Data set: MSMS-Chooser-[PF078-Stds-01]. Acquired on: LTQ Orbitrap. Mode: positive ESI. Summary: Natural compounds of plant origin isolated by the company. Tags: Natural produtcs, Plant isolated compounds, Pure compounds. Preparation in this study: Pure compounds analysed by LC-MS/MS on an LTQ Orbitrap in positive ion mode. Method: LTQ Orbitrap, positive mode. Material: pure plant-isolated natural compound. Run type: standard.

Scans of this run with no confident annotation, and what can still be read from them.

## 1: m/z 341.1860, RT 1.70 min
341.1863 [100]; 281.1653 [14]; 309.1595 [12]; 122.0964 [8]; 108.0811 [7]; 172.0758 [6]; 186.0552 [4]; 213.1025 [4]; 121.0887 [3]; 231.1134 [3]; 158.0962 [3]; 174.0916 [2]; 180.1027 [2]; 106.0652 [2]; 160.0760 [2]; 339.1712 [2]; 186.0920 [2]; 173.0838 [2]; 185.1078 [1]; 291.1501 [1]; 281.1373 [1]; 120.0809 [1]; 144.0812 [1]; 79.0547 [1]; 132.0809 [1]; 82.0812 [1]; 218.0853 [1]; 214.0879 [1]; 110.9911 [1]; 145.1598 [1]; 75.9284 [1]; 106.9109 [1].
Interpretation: Ion C20H25N2O3+, likely [M+H]+ of C20H24N2O3; structure open. Confidence 0.88.
Peaks:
341.1863: C20H25N2O3+ (precursor)
309.1595: C19H21N2O2+ loss of CH4O
291.1501: C19H19N2O+ loss of CH6O2
281.1653: C18H21N2O+ loss of C2H4O2
231.1134: C13H15N2O2+
213.1025: C13H13N2O+
186.0920: C12H12NO+
186.0552: C11H8NO2+
185.1078: C12H13N2+
180.1027: C10H14NO2+
174.0916: C11H12NO+
173.0838: C11H11NO+•
172.0758: C11H10NO+
160.0760: C10H10NO+
158.0962: C11H12N+
144.0812: C10H10N+
132.0809: C9H10N+
122.0964: C8H12N+
121.0887: C8H11N+•
120.0809: C8H10N+
108.0811: C7H10N+
106.0652: C7H8N+
79.0547: C6H7+

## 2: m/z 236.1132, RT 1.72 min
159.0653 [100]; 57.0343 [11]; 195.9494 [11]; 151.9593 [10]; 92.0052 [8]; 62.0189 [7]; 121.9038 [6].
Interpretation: Tentatively triacetin, CC(=O)OCC(COC(C)=O)OC(C)=O (C9H14O6, [M+NH4]+). Confidence 0.56.
Ranked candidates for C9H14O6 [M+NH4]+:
triacetin, CC(=O)OCC(COC(C)=O)OC(C)=O: 56%
none of these: 44%
Peaks:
159.0653: C7H11O4+ loss of C2H7NO2
57.0343: C3H5O+

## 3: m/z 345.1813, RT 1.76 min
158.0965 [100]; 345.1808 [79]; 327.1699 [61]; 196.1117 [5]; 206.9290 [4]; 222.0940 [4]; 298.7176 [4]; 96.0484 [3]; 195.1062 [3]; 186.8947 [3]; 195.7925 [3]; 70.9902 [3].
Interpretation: Ion C19H25N2O4+, likely [M+H]+ of C19H24N2O4; structure open. Confidence 0.79.
Peaks:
345.1808: C19H25N2O4+ (precursor)
327.1699: C19H23N2O3+ loss of H2O
196.1117: C14H14N+
158.0965: C11H12N+
